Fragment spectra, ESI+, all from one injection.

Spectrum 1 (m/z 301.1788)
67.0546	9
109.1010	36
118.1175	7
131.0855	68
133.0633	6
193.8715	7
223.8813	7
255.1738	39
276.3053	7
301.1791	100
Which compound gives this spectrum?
Ion C19H25O3+, likely [M+H]+ of C19H24O3; structure open. Estimated probability 0.89. Observed at 5.4 min.
Ranked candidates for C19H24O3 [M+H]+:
- Angustanoic acid G, CC(=O)c1ccc2c(c1)CCC1C(C)(C(=O)O)CCCC21C (0.49)
- not listed (0.51)
Peak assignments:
- 301.1791: precursor
- 255.1738: C18H23O+ loss of CH2O2
- 131.0855: C10H11+
- 109.1010: C8H13+
- 67.0546: C5H7+

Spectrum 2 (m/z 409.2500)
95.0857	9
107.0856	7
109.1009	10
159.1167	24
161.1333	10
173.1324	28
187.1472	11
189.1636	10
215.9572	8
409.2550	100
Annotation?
Low-mass fragments fit 173.1324 C13H17+, 159.1167 C12H15+, 109.1009 C8H13+, 107.0856 C8H11+, 95.0857 C7H11+. Formula: undetermined. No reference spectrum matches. Observed at 5.0 min.

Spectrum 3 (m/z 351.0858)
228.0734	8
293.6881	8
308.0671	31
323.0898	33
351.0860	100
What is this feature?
Ion formula probably C20H15O6+. Estimated probability 0.89. Observed at 3.9 min.
Ranked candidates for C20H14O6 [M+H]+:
- COc1cccc2cc(-c3cc(=O)oc4c(C)c(O)ccc34)c(=O)oc12 (0.22)
- 2,6,7-trihydroxy-9-(4-methoxyphenyl)xanthen-3-one, COc1ccc(-c2c3cc(O)c(=O)cc-3oc3cc(O)c(O)cc23)cc1 (0.06)
- not listed (0.72)
Peak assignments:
- 351.0860: precursor
- 323.0898: C19H15O5+ loss of CO
- 308.0671: C18H12O5+•

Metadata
Organism: Mus musculus
Mass spectrometer: Q Exactive
Latitude and longitude as deposited: 40.10 N, 107.25 W
Material: feces
Social defeat: SD
Treatment: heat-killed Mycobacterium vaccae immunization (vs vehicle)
Setting: chronic disruption of rhythms
Method: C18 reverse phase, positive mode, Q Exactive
Time: day 48
Strain: C57BL/6N
Data set: ONR Primary - Stool
